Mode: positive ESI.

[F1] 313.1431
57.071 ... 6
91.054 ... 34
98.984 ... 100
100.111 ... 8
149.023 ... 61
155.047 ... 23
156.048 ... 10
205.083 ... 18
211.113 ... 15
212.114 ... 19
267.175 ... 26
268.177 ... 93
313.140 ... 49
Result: Ion formula C19H21O4+; adduct and structure open. May be an in-source fragment. Much of the strong signal is not assigned to this ion. It comes off at 1.1 min.

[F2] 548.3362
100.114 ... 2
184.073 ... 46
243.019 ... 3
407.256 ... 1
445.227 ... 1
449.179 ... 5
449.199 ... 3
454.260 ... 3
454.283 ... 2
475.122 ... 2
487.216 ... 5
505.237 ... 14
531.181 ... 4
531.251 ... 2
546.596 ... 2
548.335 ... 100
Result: Best ion formula, uncertain: C27H51NO8P+. This scan alone may not settle the call. Confidence 0.79. It comes off at 1.3 min.
Assigned peaks: 184.073 C5H15NO4P+ | 243.019 C13H8O3P+ | 454.260 C20H41NO8P+ (loss of C7H10) | 548.335 C27H51NO8P+ precursor

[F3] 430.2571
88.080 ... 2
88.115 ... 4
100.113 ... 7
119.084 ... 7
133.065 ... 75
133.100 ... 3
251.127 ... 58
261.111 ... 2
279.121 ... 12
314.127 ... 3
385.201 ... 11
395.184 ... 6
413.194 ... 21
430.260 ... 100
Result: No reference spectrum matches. Formula: undetermined. Neutral losses: C2H7N to 385.201. Small ions: 100.113 C6H14N+. It comes off at 1.0 min.

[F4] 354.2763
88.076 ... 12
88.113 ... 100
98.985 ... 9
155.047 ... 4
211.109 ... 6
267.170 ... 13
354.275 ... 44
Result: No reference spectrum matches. Tentative formulas, best first: C19H36N3O3+ (88% of fragment height). Small ions: 88.113 C5H14N+, 88.076 C4H10NO+. It comes off at 1.0 min.

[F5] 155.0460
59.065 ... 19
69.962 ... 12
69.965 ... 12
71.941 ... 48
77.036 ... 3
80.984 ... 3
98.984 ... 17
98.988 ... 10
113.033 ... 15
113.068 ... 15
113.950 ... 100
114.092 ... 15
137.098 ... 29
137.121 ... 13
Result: Likely inorganic or metal-containing ion. Confidence 0.80. It comes off at 1.0 min.

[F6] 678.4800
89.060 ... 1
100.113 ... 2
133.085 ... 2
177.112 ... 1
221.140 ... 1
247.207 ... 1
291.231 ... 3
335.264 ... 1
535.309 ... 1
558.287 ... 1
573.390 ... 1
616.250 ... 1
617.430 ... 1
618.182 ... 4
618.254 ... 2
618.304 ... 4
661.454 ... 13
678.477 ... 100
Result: [M+NH4]+ of C35H64O11; a weak lead is CCCCCCCCCc1ccc(OCCOCCOCCOCCOCCOCCOCCOCCOCCOCCO)cc1 or something close to it. Confidence 0.50. It comes off at 1.3 min.
Structure candidates for C35H64O11 [M+NH4]+, most likely first: CCCCCCCCCc1ccc(OCCOCCOCCOCCOCCOCCOCCOCCOCCOCCO)cc1: 0.42 | CCCCCCCCCc1ccccc1OCCOCCOCCOCCOCCOCCOCCOCCOCCOCCO: 0.10 | CCCCCCC(C)(C)c1ccc(OCCOCCOCCOCCOCCOCCOCCOCCOCCOCCO)cc1: 0.06 | CCC(C)CCC(CC)c1ccc(OCCOCCOCCOCCOCCOCCOCCOCCOCCOCCO)cc1: 0.05 | CC(C)CCCCCCc1ccc(OCCOCCOCCOCCOCCOCCOCCOCCOCCOCCO)cc1: 0.04 | none of these: 0.33
Assigned peaks: 89.060 C4H9O2+ | 133.085 C6H13O3+ | 177.112 C8H17O4+ | 221.140 C10H21O5+ | 247.207 C17H27O+ | 291.231 C19H31O2+ | 535.309 C26H47O11+ (loss of C9H21N) | 617.430 C33H61O10+ (loss of C2H7NO) | 661.454 C35H65O11+ (loss of NH3) | 678.477 C35H68NO11+ precursor

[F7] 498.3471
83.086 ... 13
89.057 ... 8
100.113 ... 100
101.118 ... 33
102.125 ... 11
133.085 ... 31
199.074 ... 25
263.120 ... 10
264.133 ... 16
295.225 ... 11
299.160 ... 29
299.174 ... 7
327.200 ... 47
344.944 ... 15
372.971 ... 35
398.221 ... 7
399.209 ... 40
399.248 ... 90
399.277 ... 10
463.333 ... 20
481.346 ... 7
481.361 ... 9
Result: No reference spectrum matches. Formula: undetermined. Small ions: 100.113 C6H14N+, 83.086 C6H11+. It comes off at 1.2 min.

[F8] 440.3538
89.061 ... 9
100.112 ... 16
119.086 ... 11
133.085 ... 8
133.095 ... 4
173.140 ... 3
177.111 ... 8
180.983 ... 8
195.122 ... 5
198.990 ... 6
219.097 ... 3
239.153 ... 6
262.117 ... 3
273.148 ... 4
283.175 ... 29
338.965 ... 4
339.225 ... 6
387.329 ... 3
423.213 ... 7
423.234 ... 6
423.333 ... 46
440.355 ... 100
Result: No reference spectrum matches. Formula: undetermined. Small ions: 119.086 C9H11+, 100.112 C6H14N+, 89.061 C4H9O2+. Possible markers: 89.061 (polyethylene glycol unit). It comes off at 1.1 min.

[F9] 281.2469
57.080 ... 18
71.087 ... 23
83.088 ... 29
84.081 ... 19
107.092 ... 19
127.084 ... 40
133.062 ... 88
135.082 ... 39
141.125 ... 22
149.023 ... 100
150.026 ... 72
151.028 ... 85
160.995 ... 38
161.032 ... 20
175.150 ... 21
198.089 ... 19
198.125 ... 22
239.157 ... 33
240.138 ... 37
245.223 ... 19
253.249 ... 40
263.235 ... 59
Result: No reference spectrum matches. Formula: undetermined. Small ions: 71.087 C5H11+. It comes off at 1.0 min.

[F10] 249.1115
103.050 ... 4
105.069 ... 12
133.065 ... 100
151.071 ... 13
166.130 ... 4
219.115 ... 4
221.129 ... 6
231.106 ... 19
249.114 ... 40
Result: Best ion formula, uncertain: C14H17O4+. This scan alone may not settle the call. Confidence 0.81. It comes off at 1.3 min.
Assigned peaks: 105.069 C8H9+ (loss of C6H8O4) | 133.065 C9H9O+ (loss of C5H8O3) | 249.114 C14H17O4+ precursor

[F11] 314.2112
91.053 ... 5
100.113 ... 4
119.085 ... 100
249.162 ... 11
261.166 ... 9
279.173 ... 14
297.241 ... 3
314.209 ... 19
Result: Ion C20H28NO2+, likely [M+NH4]+ of C20H24O2; structure open. Confidence 0.78. It comes off at 1.3 min.
Assigned peaks: 91.053 C7H7+ | 119.085 C9H11+ (loss of C11H17NO2) | 249.162 C19H21+ (loss of CH7NO2) | 261.166 C20H21+ (loss of 2 H2O + NH3) | 279.173 C20H23O+ (loss of H2O + NH3) | 314.209 C20H28NO2+ precursor

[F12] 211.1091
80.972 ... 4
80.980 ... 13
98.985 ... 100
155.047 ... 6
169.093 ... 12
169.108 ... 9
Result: Ion C8H20O4P+, likely [M+H]+ of C8H19O4P; structure open. This scan alone may not settle the call. Confidence 0.91. It comes off at 1.2 min.
Structure candidates for C8H19O4P [M+H]+, most likely first: Di-n-butyl phosphate, CCCCOP(=O)(O)OCCCC: 0.12 | none of these: 0.88
Assigned peaks: 98.985 H4O4P+ (loss of C8H16) | 155.047 C4H12O4P+ (loss of C4H8)

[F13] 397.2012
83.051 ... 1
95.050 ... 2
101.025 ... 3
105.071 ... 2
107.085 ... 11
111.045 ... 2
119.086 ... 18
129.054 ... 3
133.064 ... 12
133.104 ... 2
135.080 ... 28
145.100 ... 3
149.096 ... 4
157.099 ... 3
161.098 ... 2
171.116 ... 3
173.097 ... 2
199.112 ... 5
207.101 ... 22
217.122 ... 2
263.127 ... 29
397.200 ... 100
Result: Best ion formula, uncertain: C24H29O5+. Confidence 0.58. It comes off at 1.1 min.
Structure candidates for C24H30O6 [M+H-H2O]+, most likely first: Dimethyldibenzylidene sorbitol, Cc1ccc(C2OC3COC(c4ccc(C)c(C)c4)OC3C(C(O)CO)O2)cc1C: 0.10 | Cc1cc(C)cc(C2OC3COC(c4cc(C)cc(C)c4)OC3C(C(O)CO)O2)c1: 0.03 | none of these: 0.87
Assigned peaks: 95.050 C6H7O+ | 105.071 C8H9+ | 107.085 C8H11+ | 111.045 C6H7O2+ | 119.086 C9H11+ | 129.054 C6H9O3+ | 133.064 C9H9O+ | 135.080 C9H11O+ | 149.096 C10H13O+ | 171.116 C13H15+ | 173.097 C12H13O+ | 199.112 C14H15O+ (loss of C10H14O4) | 207.101 C12H15O3+ (loss of C12H14O2) | 217.122 C14H17O2+ (loss of C10H12O3) | 263.127 C15H19O4+ (loss of C9H10O) | 397.200 C24H29O5+ precursor

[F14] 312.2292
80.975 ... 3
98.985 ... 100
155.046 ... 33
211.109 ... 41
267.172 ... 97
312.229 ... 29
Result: Ion C14H35NO4P+, likely [M+NH4]+ of C14H31O4P; structure open. Confidence 0.71. It comes off at 1.1 min.
Structure candidates for C14H31O4P [M+NH4]+, most likely first: dibutyl hexyl phosphate, CCCCCCOP(=O)(OCCCC)OCCCC: 0.11 | butyl ethyl octyl phosphate, CCCCCCCCOP(=O)(OCC)OCCCC: 0.04 | none of these: 0.85
Assigned peaks: 98.985 H4O4P+ | 155.046 C4H12O4P+ (loss of C10H23N) | 211.109 C8H20O4P+ (loss of C6H15N) | 267.172 C12H28O4P+ (loss of C2H7N) | 312.229 C14H35NO4P+ precursor

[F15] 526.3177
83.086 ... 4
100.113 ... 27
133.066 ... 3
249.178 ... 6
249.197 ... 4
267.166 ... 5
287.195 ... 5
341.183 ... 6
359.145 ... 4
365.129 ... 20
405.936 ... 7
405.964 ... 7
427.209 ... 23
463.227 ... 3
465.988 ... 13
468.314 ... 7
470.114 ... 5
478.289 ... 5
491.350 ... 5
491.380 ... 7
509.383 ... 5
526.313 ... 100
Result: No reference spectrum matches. Formula: undetermined. Small ions: 100.113 C6H14N+, 83.086 C6H11+. It comes off at 1.0 min.

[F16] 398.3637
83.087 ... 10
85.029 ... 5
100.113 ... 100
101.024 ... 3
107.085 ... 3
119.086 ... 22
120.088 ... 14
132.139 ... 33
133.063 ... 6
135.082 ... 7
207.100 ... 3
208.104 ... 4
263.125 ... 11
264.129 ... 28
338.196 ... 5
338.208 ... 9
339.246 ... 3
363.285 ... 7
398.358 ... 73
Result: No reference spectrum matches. Tentative formulas, best first: C24H48NO3+ (41% of fragment height). Top candidate: [M+H]+ of C24H47NO3. Assuming C24H48NO3+: peaks explained: 132.139 C7H18NO+, 119.086 C9H11+, 100.113 C6H14N+, 85.029 C4H5O2+. It comes off at 1.0 min.

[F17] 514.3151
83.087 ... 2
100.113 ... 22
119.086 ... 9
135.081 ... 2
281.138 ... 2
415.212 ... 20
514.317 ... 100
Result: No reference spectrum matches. Tentative formulas, best first: C30H44NO6+ (92% of fragment height). Small ions: 119.086 C9H11+, 100.113 C6H14N+, 83.087 C6H11+. It comes off at 1.1 min.

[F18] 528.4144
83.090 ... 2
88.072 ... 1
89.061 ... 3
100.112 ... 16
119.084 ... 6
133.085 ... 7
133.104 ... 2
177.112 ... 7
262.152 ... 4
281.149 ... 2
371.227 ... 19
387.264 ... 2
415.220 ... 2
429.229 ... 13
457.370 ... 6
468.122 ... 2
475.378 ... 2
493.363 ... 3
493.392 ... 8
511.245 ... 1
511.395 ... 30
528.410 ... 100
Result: Best ion formula, uncertain: C26H58NO9+. This scan alone may not settle the call. It comes off at 1.0 min.

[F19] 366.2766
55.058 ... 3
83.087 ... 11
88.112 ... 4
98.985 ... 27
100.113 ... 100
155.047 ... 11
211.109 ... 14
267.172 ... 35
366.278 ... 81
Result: Best ion formula, uncertain: C18H41NO4P+. Likely class: Organic phosphoric acids and derivatives. Confidence 0.69. It comes off at 1.0 min.
Assigned peaks: 98.985 H4O4P+ | 100.113 C6H14N+ | 155.047 C4H12O4P+ | 211.109 C8H20O4P+ (loss of C10H21N) | 267.172 C12H28O4P+ (loss of C6H13N) | 366.278 C18H41NO4P+ precursor

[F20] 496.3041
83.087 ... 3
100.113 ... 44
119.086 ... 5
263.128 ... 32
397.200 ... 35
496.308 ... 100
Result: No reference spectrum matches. Tentative formulas, best first: C23H47NO8P+ (81% of fragment height); C30H42NO5+ (81% of fragment height). Small ions: 119.086 C9H11+, 100.113 C6H14N+. It comes off at 1.1 min.

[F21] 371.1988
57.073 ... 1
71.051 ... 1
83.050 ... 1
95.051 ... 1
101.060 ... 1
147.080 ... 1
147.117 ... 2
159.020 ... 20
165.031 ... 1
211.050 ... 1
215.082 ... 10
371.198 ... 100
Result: Likely metal adduct ion. Confidence 0.51. It comes off at 1.2 min.

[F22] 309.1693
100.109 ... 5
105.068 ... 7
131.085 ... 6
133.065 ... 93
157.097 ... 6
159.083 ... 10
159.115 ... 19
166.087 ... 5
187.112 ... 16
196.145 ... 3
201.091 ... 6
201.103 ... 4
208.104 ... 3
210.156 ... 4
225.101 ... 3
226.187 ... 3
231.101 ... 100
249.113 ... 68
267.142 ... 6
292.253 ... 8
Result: Ion C17H25O5+, likely [M+H]+ of C17H24O5; structure open. Confidence 0.84. It comes off at 1.2 min.
Assigned peaks: 131.085 C10H11+ (loss of C7H14O5) | 133.065 C9H9O+ (loss of C8H16O4) | 187.112 C13H15O+ (loss of C4H10O4) | 231.101 C14H15O3+ (loss of C3H10O2) | 249.113 C14H17O4+ (loss of C3H8O)

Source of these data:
Organism: Homo sapiens
Run details: treatment: peak exercise; method: reversed-phase LC-MS, positive mode, QTOF; clinical group: scleroderma, low risk of PAH; material: plasma
Study: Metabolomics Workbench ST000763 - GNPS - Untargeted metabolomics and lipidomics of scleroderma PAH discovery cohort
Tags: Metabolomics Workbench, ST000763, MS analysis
